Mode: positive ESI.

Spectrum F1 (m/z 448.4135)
{"mz_values": [81.0719, 83.0872, 95.0862, 97.1020, 109.1015, 111.1171, 123.1168, 125.1313, 137.0956, 137.1313, 138.0986, 141.0904, 151.1478, 155.1060, 156.1087, 165.1623, 169.1204, 191.1769, 277.2872, 369.3504, 403.3929, 431.3863, 432.3912], "intensity_values": [433, 464, 1134, 778, 2654, 792, 745, 419, 6313, 593, 629, 325, 422, 10000, 1048, 312, 443, 314, 1016, 301, 426, 1136, 324], "ion": ["", "C6H11+", "C7H11+", "C7H13+", "C8H13+", "C8H15+", "C9H15+", "C9H17+", "C9H13O+", "C10H17+", "", "", "C11H19+", "C9H15O2+", "", "", "C10H17O2+", "", "C20H37+", "", "C28H51O+", "C29H51O2+", ""]}
Ion formula probably C29H54NO2+. Retention 1087 s.

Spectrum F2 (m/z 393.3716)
{"mz_values": [109.1016, 123.1167, 151.1110, 169.1223, 170.1247, 393.3716], "intensity_values": [330, 1439, 776, 10000, 1137, 305], "ion": ["", "C9H15+", "C10H15O+", "C10H17O2+", "", "C26H49O2+ precursor"]}
Likely formula C26H48O2 ([M+H]+, ion C26H49O2+). Class: Fatty Acyls. Retention 1088 s.

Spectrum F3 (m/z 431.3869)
{"mz_values": [81.0715, 95.0863, 97.1024, 109.1018, 111.1170, 121.1028, 123.0808, 123.1164, 137.0954, 137.1315, 141.0913, 151.1485, 155.1061, 156.1105, 165.1626, 169.1214, 191.1778, 192.1811, 203.1771, 207.2090, 217.1922, 219.2082, 393.3719, 403.3908, 411.3962, 412.3986, 429.4069, 431.3898], "intensity_values": [765, 2686, 1228, 3762, 1013, 491, 595, 1770, 3396, 797, 1186, 851, 6147, 1028, 542, 10000, 3472, 883, 1089, 1230, 574, 506, 2368, 687, 2441, 856, 6250, 1284], "ion": ["C6H9+", "C7H11+", "C7H13+", "C8H13+", "C8H15+", "C9H13+", "C8H11O+", "C9H15+", "C9H13O+", "C10H17+", "C8H13O2+", "C11H19+", "C9H15O2+", "", "C12H21+", "C10H17O2+", "C14H23+", "", "C15H23+", "C15H27+", "C16H25+", "C16H27+", "C26H49O2+", "C28H51O+", "", "", "", "C29H51O2+ precursor"]}
Ion formula probably C29H51O2+. Retention 1089 s.

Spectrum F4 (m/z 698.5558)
{"mz_values": [163.0747, 181.0490, 191.0695, 207.0642, 209.0801, 235.0589, 253.0706, 254.0727, 271.0798, 309.1328, 310.1352, 327.1433, 328.1461, 439.2686, 440.2713, 551.3936], "intensity_values": [630, 1932, 308, 457, 1176, 623, 10000, 1252, 524, 4336, 818, 5503, 992, 2759, 703, 767], "ion": ["C10H11O2+", "C9H9O4+", "", "C11H11O4+", "C11H13O4+", "C12H11O5+", "C12H13O6+", "", "C12H15O7+", "C16H21O6+", "", "C16H23O7+", "", "", "", ""]}
Likely formula C40H72O8 ([M+NH4]+, ion C40H76NO8+). Retention 1094 s.

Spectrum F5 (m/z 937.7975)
{"mz_values": [109.1011, 149.1316, 191.1786, 192.1813, 203.1780, 205.1938, 217.1941, 219.2097, 409.3824, 410.3853, 411.3890, 469.4026], "intensity_values": [436, 528, 2781, 356, 548, 1305, 801, 522, 10000, 2976, 351, 403], "ion": ["C8H13+", "C11H17+", "C14H23+", "", "C15H23+", "C15H25+", "C16H25+", "C16H27+", "C30H49+", "", "", "C32H53O2+"]}
Ion formula probably C64H105O4+. Retention 1094 s.
Structure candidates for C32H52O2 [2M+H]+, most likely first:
- CC(=O)OC1CCC2(C)C(CCC3(C)C2CC=C2C4C(C)C(C)CCC4(C)CCC23C)C1(C)C (0.09)
- beta-amyrin acetate, CC(=O)OC1CCC2(C)C(CCC3(C)C2CC=C2C4CC(C)(C)CCC4(C)CCC23C)C1(C)C (0.06)
- something else (0.85)

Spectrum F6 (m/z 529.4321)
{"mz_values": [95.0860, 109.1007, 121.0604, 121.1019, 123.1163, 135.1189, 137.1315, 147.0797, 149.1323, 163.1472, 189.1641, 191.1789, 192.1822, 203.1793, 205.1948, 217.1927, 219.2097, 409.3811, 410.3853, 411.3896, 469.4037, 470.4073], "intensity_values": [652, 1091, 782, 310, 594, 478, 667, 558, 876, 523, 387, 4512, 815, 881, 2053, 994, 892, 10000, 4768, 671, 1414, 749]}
Low-mass fragments fit 95.0860 C7H11+. Tentative formulas, best first: C28H57N4O5+ (93% of fragment height). Retention 1095 s.

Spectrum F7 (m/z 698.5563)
{"mz_values": [163.0749, 181.0491, 207.0643, 209.0801, 235.0596, 253.0712, 254.0734, 271.0803, 309.1330, 310.1359, 327.1439, 328.1464, 383.2052, 439.2697, 440.2713, 495.3312, 551.3939], "intensity_values": [523, 1627, 430, 983, 601, 10000, 1086, 885, 3105, 593, 4360, 723, 475, 2500, 591, 324, 604], "ion": ["C10H11O2+", "C9H9O4+", "C11H11O4+", "C11H13O4+", "C12H11O5+", "C12H13O6+", "", "C12H15O7+", "C16H21O6+", "", "C16H23O7+", "", "C20H31O7+", "", "", "", ""]}
Likely formula C40H72O8 ([M+NH4]+, ion C40H76NO8+). Retention 1095 s.

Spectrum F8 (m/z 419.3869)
{"mz_values": [83.0875, 97.1025, 111.1167, 123.1168, 133.0643, 147.1165, 151.1106, 152.1139, 169.1215, 170.1247, 175.1102, 193.1212, 419.3860], "intensity_values": [308, 526, 314, 1321, 687, 1065, 2189, 353, 10000, 1012, 1740, 851, 451], "ion": ["", "C7H13+", "", "C9H15+", "C9H9O+", "C11H15+", "C10H15O+", "", "C10H17O2+", "", "C12H15O+", "C12H17O2+", "C28H51O2+ precursor"]}
Ion formula probably C28H51O2+. Retention 1096 s.
Structure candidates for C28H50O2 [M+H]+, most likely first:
- [(Z)-octadec-9-enyl] 3-cyclohexyl-2-methylprop-2-enoate, CCCCCCCCC=CCCCCCCCCOC(=O)C(C)=CC1CCCCC1 (0.16)
- CCCCCCCCC=CCCCCCCCCOC(=O)C1C(C=C(C)C)C1(C)C (in silico) (0.09)
- something else (0.75)

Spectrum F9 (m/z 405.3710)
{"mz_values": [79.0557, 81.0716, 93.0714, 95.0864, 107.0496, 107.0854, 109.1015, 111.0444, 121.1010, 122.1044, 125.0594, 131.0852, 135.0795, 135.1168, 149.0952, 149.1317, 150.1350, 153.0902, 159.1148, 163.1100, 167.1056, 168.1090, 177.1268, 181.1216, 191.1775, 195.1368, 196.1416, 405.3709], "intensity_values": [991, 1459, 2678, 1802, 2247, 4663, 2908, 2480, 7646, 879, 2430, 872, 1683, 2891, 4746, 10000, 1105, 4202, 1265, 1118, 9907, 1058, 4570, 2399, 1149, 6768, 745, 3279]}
Tentative formulas, best first: C27H49O2+ (100% of fragment height). Under C27H49O2+: fragments: 195.1368 C12H19O2+, 191.1775 C14H23+, 181.1216 C11H17O2+, 177.1268 C12H17O+, 167.1056 C10H15O2+, 163.1100 C11H15O+, 159.1148 C12H15+, 153.0902 C9H13O2+, 149.1317 C11H17+, 149.0952 C10H13O+, 135.1168 C10H15+, 135.0795 C9H11O+, 131.0852 C10H11+, 125.0594 C7H9O2+, 121.1010 C9H13+, 111.0444 C6H7O2+, 109.1015 C8H13+, 107.0854 C8H11+, 107.0496 C7H7O+, 95.0864 C7H11+, 93.0714 C7H9+, 81.0716 C6H9+, 79.0557 C6H7+. Retention 1096 s.

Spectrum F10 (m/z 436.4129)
{"mz_values": [97.1027, 111.1171, 123.1176, 151.1110, 169.1217, 170.1251, 393.3721, 419.3861, 420.3911], "intensity_values": [401, 305, 737, 2800, 10000, 1267, 489, 1615, 442], "ion": ["C7H13+", "", "C9H15+", "C10H15O+", "C10H17O2+", "", "C26H49O2+", "C28H51O2+", ""]}
Ion formula probably C28H54NO2+. This scan alone may not settle the call. Retention 1096 s.

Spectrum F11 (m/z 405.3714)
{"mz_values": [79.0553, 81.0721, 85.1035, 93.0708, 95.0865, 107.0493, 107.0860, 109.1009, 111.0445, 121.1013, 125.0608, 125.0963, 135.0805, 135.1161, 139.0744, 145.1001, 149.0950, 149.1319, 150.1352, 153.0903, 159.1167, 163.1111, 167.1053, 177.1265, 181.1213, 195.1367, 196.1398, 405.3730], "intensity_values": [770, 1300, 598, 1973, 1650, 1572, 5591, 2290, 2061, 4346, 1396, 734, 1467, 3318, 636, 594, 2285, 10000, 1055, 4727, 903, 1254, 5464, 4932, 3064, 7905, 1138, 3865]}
Tentative formulas, best first: C27H49O2+ (94% of fragment height). Under C27H49O2+: peaks explained: 195.1367 C12H19O2+, 181.1213 C11H17O2+, 177.1265 C12H17O+, 167.1053 C10H15O2+, 163.1111 C11H15O+, 159.1167 C12H15+, 153.0903 C9H13O2+, 149.1319 C11H17+, 149.0950 C10H13O+, 145.1001 C11H13+, 139.0744 C8H11O2+, 135.1161 C10H15+, 135.0805 C9H11O+, 125.0963 C8H13O+, 125.0608 C7H9O2+, 121.1013 C9H13+, 111.0445 C6H7O2+, 109.1009 C8H13+, 107.0860 C8H11+, 107.0493 C7H7O+, 95.0865 C7H11+, 93.0708 C7H9+, 79.0553 C6H7+. Retention 1097 s.

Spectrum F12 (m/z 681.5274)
{"mz_values": [163.0743, 181.0483, 181.0829, 191.1786, 205.1945, 207.0631, 209.0792, 225.0750, 235.0589, 253.0696, 254.0726, 271.0780, 309.1314, 310.1356, 327.1429, 409.3805, 410.3835, 439.2667, 663.4523, 664.4609], "intensity_values": [646, 1774, 437, 474, 412, 548, 930, 371, 1055, 10000, 1115, 762, 2681, 360, 2690, 1521, 415, 531, 541, 411], "ion": ["C10H11O2+", "C9H9O4+", "", "C14H23+", "C15H25+", "C11H11O4+", "C11H13O4+", "", "C12H11O5+", "C12H13O6+", "", "", "C16H21O6+", "", "C16H23O7+", "", "", "C24H39O7+", "", ""]}
Ion formula probably C40H73O8+. This ion alone may not settle the call. Retention 1098 s.

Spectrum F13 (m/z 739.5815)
{"mz_values": [90.0554, 109.0704, 121.0997, 123.1138, 123.1425, 133.0904, 163.1438, 173.1277, 203.1821, 213.1065, 247.1411, 249.1443, 259.2328, 271.2362, 283.2387, 286.2451, 308.1417, 311.2920, 323.1807, 349.2184, 351.1759, 354.2310, 359.2072, 409.3881, 410.3874, 412.3817, 595.4595, 739.5792], "intensity_values": [382, 461, 888, 591, 392, 913, 342, 491, 571, 437, 595, 720, 511, 377, 511, 407, 526, 357, 342, 367, 412, 685, 338, 1633, 938, 486, 571, 10000], "ion": ["C3H8NO2+", "", "C9H13+", "", "", "", "C7H19N2O2+", "C8H17N2O2+", "", "C6H17N2O6+", "", "C10H21N2O5+", "", "C15H31N2O2+", "", "", "", "C20H39O2+", "", "", "", "", "", "", "", "", "C35H63O7+", "C42H79N2O8+ precursor"]}
Ion formula probably C42H79N2O8+. This ion alone may not settle the call. Retention 1099 s.

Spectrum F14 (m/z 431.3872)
{"mz_values": [79.0556, 81.0721, 83.0865, 93.0717, 95.0860, 97.1025, 107.0496, 107.0859, 108.0896, 109.0999, 111.0444, 111.1170, 121.1016, 125.0958, 125.1342, 135.0805, 135.1160, 136.0823, 141.0908, 153.0901, 154.0947, 161.1305, 163.1096, 167.1060, 169.1205, 181.1210, 393.3680, 431.3878], "intensity_values": [919, 759, 629, 775, 367, 1349, 676, 8613, 962, 728, 3286, 844, 404, 1318, 402, 3022, 734, 445, 1361, 10000, 1192, 523, 698, 607, 860, 1063, 846, 2881], "ion": ["C6H7+", "", "C6H11+", "", "", "C7H13+", "C7H7O+", "C8H11+", "", "C8H13+", "C6H7O2+", "C8H15+", "C9H13+", "C8H13O+", "", "C9H11O+", "C10H15+", "", "C8H13O2+", "C9H13O2+", "", "C12H17+", "C11H15O+", "C10H15O2+", "C10H17O2+", "C11H17O2+", "C26H49O2+", "C29H51O2+ precursor"]}
Ion formula probably C29H51O2+. This ion alone may not settle the call. Retention 1100 s.

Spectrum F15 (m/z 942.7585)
{"mz_values": [261.2202, 395.3663, 409.3818, 744.6863, 745.6898, 762.6982, 763.7005, 764.7026, 924.7480, 925.7508], "intensity_values": [373, 395, 328, 2252, 1107, 10000, 4673, 1031, 825, 454], "ion": ["", "", "", "C48H90NO4+", "", "C48H92NO5+", "", "", "C54H102NO10+", ""]}
A weak lead: HexCer 48:2;O5, C54H103NO11, [M+H]+. Retention 1100 s.

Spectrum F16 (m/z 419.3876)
{"mz_values": [97.1019, 123.1170, 141.0907, 151.1113, 169.1222, 170.1248, 419.3874], "intensity_values": [466, 1101, 969, 1655, 10000, 1229, 789], "ion": ["C7H13+", "C9H15+", "C8H13O2+", "C10H15O+", "C10H17O2+", "", "C28H51O2+ precursor"]}
Likely formula C28H50O2 ([M+H]+, ion C28H51O2+). Retention 1102 s.
Structure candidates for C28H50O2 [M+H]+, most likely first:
- [(Z)-octadec-9-enyl] 3-cyclohexyl-2-methylprop-2-enoate, CCCCCCCCC=CCCCCCCCCOC(=O)C(C)=CC1CCCCC1 (0.16)
- CCCCCCCCC=CCCCCCCCCOC(=O)C1C(C=C(C)C)C1(C)C (in silico) (0.09)
- something else (0.75)

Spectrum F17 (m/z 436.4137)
{"mz_values": [97.1020, 111.1166, 123.0802, 123.1168, 141.0907, 151.1111, 169.1223, 170.1248, 419.3875, 420.3907], "intensity_values": [522, 388, 394, 826, 1517, 1907, 10000, 1191, 1627, 507], "ion": ["C7H13+", "", "", "C9H15+", "C8H13O2+", "C10H15O+", "C10H17O2+", "", "C28H51O2+", ""]}
The ion is C28H54NO2+. This scan alone may not settle the call. Retention 1102 s.

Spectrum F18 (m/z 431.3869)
{"mz_values": [79.0558, 81.0715, 83.0874, 93.0710, 95.0860, 97.1018, 107.0495, 107.0860, 108.0896, 109.1030, 111.0445, 111.1171, 121.1004, 125.0605, 125.0965, 135.0796, 135.1162, 136.1199, 139.0737, 141.0901, 149.0957, 153.0900, 154.0941, 163.1107, 167.1059, 181.1212, 182.1248, 431.3860], "intensity_values": [637, 978, 903, 2026, 1473, 1838, 1442, 7988, 657, 626, 3013, 1144, 2279, 729, 1102, 3130, 4001, 639, 1340, 1201, 1055, 10000, 952, 3354, 3823, 6445, 760, 3926], "ion": ["C6H7+", "C6H9+", "", "C7H9+", "C7H11+", "C7H13+", "C7H7O+", "C8H11+", "", "", "C6H7O2+", "C8H15+", "C9H13+", "C7H9O2+", "C8H13O+", "C9H11O+", "C10H15+", "", "C8H11O2+", "C8H13O2+", "C10H13O+", "C9H13O2+", "", "C11H15O+", "C10H15O2+", "C11H17O2+", "", "C29H51O2+ precursor"]}
Ion formula probably C29H51O2+. This ion alone may not settle the call. Retention 1102 s.

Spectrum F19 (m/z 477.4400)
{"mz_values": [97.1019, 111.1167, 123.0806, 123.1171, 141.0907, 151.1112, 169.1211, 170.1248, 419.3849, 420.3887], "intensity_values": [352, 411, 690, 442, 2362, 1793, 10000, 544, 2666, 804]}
Tentative formulas, best first: C30H57N2O2+ (79% of fragment height). Retention 1102 s.

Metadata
Organism: Euphorbia milii
Mass spectrometer: Maxis II q-TOF
Preparation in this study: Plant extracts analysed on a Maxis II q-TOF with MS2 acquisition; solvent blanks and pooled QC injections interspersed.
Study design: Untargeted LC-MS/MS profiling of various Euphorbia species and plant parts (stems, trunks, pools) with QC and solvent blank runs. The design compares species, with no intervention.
Material: stem
Study: Various plant parts
Keywords: Euphorbia, LC-MS
